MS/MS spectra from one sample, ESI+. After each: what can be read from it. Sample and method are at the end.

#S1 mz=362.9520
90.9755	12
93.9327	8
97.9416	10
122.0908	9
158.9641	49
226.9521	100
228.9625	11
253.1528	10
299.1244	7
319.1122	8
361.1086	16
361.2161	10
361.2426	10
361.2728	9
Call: Likely inorganic or metal-containing ion. (p = 0.80). It comes off at 11.5 min.

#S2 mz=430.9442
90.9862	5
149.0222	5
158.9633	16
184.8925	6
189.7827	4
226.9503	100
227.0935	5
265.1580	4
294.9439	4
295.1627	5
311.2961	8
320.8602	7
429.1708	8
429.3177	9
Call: Likely inorganic or metal-containing ion. (p = 0.80). It comes off at 11.5 min.

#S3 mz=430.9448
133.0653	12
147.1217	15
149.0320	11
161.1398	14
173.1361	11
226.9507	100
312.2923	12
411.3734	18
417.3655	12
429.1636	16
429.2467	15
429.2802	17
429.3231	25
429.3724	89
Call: Likely inorganic or metal-containing ion. This scan alone may not settle the call. (p = 0.67). It comes off at 10.5 min.

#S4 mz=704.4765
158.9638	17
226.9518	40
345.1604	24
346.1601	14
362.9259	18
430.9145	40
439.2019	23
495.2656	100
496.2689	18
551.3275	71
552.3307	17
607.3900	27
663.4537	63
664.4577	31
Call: Ion formula probably C44H67NO4P+. Another ion of the same compound would help confirm this. (p = 0.68). It comes off at 12.2 min.
Peak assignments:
439.2019 = C26H32O4P+
495.2656 = C30H40O4P+
551.3275 = C34H48O4P+ (loss of C10H19N)
607.3900 = C38H56O4P+ (loss of C6H11N)
663.4537 = C42H64O4P+ (loss of C2H3N)

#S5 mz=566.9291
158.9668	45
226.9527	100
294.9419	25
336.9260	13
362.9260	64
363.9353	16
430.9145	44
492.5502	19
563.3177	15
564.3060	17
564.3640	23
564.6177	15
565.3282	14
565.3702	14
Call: Likely inorganic or metal-containing ion. This scan alone may not settle the call. (p = 0.73). It comes off at 11.1 min.

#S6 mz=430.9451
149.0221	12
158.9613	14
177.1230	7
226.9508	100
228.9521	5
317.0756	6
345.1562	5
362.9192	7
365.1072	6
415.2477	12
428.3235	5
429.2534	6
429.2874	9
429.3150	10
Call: Likely inorganic or metal-containing ion. This scan alone may not settle the call. (p = 0.54). It comes off at 11.0 min.

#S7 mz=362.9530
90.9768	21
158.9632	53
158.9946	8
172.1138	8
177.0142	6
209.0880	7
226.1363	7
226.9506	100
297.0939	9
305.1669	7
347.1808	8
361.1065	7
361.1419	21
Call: Likely inorganic or metal-containing ion. (p = 0.80). It comes off at 12.0 min.

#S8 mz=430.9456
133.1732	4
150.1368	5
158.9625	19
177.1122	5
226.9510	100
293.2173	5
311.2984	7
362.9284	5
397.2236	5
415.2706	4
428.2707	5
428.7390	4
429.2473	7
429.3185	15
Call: Likely inorganic or metal-containing ion. (p = 0.80). It comes off at 12.0 min.

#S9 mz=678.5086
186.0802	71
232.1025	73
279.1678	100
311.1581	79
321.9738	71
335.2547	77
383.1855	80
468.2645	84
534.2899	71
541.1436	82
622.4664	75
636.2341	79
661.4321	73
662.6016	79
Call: Ion formula probably C36H73NO8P+. Some main peaks are unassigned, so the spectrum may be mixed. It comes off at 6.2 min.

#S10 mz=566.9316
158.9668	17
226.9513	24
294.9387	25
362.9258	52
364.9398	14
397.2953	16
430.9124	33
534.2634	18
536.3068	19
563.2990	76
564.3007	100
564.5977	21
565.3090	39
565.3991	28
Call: Likely inorganic or metal-containing ion. This scan alone may not settle the call. (p = 0.69). It comes off at 10.6 min.

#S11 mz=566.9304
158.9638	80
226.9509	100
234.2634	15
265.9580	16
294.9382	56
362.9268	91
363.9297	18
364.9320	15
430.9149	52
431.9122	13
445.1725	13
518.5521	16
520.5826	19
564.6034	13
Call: Likely inorganic or metal-containing ion. This scan alone may not settle the call. (p = 0.65). It comes off at 12.1 min.

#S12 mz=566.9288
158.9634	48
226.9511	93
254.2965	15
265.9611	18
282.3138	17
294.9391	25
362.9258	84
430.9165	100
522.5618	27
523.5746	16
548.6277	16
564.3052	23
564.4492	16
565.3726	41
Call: Likely inorganic or metal-containing ion. This scan alone may not settle the call. (p = 0.73). It comes off at 11.6 min.

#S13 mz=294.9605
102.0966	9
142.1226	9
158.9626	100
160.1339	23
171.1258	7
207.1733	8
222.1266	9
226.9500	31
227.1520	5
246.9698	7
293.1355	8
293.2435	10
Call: Likely inorganic or metal-containing ion. (p = 0.80). It comes off at 12.2 min.

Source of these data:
Organism or sample type: Cyanobacteria
Acquired on: maXis
Preparation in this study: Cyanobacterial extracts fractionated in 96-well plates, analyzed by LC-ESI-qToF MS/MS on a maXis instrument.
Method: LC-ESI-qToF MS/MS, maXis
Study: Cyanobacteria
